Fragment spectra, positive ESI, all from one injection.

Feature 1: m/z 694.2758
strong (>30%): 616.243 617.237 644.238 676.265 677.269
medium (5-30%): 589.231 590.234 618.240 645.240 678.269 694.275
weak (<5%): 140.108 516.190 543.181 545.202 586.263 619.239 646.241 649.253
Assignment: Mass differences fit H2O to 676.265. Formula candidates: C33H44NO15+, score 0.22. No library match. RT 9.5 min.

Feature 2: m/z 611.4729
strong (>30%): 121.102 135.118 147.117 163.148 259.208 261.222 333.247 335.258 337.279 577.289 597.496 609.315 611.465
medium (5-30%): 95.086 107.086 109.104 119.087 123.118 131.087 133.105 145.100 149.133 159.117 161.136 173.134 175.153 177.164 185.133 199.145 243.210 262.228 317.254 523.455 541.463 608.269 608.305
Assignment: The ion is C39H63O5+. This scan alone may not settle the call. Estimated probability 0.90. RT 10.0 min.

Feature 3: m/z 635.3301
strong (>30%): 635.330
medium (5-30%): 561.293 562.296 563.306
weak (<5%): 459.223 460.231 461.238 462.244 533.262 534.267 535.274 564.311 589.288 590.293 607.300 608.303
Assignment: Mass differences fit C2H4 to 607.300. Formula candidates: C30H51O14+, score 0.11. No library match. RT 9.8 min.

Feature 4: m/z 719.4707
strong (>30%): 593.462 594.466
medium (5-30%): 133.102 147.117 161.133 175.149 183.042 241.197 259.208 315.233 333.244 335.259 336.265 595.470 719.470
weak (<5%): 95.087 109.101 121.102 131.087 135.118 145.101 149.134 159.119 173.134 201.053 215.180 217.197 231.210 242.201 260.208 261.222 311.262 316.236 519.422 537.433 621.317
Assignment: Ion formula probably C41H68O8P+. RT 10.0 min.

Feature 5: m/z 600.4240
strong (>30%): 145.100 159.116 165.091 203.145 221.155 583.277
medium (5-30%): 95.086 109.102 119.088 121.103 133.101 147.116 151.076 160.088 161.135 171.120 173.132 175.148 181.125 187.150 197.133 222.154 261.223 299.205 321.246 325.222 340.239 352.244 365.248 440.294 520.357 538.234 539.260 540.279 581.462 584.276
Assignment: Small ions: 133.101 C10H13+, 109.102 C8H13+, 95.086 C7H11+. Formula: undetermined. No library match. RT 9.4 min.

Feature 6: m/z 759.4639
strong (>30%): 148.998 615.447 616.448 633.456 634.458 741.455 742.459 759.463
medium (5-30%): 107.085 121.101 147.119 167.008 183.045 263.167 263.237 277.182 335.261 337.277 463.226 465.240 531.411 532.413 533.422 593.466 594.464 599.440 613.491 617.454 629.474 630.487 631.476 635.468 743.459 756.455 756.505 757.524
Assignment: Mass differences fit H2O to 741.455. Small ions: 121.101 C9H13+. Formula candidates: C38H67N2O13+, score 0.57. If right, neutral C38H66N2O13, [M+H]+. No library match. RT 10.0 min.

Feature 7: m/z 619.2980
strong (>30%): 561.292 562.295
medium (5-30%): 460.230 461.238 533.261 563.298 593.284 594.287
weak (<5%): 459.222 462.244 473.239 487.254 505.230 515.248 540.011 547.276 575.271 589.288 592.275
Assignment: Formula candidates: C29H47O14+, score 0.21. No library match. RT 9.7 min.

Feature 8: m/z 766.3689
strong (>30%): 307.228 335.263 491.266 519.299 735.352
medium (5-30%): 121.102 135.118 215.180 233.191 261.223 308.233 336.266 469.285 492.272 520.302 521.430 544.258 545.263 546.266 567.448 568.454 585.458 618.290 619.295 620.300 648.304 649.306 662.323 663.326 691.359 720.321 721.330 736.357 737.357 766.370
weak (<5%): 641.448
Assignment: Mass differences fit CH2O to 736.357. Small ions: 135.118 C10H15+, 121.102 C9H13+. Formula: undetermined. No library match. RT 9.8 min.

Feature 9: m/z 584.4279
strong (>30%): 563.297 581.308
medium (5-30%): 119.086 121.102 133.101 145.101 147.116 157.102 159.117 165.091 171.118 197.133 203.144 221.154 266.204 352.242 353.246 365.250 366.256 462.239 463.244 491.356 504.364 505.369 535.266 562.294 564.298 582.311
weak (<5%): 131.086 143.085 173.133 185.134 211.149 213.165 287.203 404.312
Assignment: Small ions: 159.117 C12H15+, 145.101 C11H13+, 133.101 C10H13+. Formula: undetermined. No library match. RT 9.4 min.

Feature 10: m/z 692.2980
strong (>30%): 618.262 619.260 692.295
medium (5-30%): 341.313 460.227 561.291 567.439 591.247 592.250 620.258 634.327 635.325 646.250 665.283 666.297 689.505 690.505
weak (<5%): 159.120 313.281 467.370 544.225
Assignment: Mass differences fit HCN to 665.283, C2H6O to 646.250. Formula: undetermined. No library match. RT 9.9 min.

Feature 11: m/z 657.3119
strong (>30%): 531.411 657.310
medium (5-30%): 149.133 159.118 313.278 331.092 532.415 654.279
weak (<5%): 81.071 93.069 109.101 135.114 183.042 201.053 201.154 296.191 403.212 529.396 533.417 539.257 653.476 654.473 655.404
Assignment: Small ions: 149.133 C11H17+, 109.101 C8H13+, 81.071 C6H9+. Formula: undetermined. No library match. RT 9.9 min.

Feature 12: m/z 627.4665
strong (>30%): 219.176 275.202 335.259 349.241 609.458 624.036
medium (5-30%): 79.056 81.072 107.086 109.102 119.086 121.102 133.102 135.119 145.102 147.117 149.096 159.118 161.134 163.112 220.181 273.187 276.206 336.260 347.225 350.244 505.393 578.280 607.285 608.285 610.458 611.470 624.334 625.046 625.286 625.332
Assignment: Mass differences fit H2O to 609.458. Small ions: 133.102 C10H13+, 119.086 C9H11+, 107.086 C8H11+. Formula: undetermined. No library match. RT 10.1 min.

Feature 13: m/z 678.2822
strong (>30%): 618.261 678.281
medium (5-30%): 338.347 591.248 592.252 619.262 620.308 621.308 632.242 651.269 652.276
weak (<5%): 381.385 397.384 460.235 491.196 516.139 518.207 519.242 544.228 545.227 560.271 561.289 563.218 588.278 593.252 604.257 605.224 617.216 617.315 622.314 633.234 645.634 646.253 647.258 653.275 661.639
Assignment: Mass differences fit HCN to 651.269, C2H6O to 632.242, C2H4O2 to 618.261. Formula: undetermined. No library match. RT 9.7 min.

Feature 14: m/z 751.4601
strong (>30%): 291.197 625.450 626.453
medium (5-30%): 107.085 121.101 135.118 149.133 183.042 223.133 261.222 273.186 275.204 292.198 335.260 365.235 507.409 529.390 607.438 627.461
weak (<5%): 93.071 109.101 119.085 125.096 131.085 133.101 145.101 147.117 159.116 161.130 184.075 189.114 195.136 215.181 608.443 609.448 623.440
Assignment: Small ions: 149.133 C11H17+, 135.118 C10H15+, 121.101 C9H13+. Formula: undetermined. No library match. RT 9.6 min.

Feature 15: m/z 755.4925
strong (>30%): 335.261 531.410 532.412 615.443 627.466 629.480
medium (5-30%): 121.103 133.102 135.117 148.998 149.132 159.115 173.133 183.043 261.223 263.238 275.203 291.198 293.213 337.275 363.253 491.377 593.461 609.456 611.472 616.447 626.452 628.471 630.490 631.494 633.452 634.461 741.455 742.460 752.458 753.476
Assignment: Mass differences fit C5H7NO3 to 626.452. Small ions: 135.117 C10H15+, 121.103 C9H13+. Formula: undetermined. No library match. RT 10.0 min.

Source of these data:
Source given for the study: food metagenome
Acquired on: maXis
Study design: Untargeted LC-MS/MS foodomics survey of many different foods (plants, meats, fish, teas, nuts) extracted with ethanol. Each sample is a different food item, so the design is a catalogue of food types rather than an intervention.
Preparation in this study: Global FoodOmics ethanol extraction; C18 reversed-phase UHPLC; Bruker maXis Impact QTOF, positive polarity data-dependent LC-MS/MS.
Food type: Broccoli_raw
Setting: food
Material: Garden Broccoli from heirloom seeds
Extract: ethanol
Method: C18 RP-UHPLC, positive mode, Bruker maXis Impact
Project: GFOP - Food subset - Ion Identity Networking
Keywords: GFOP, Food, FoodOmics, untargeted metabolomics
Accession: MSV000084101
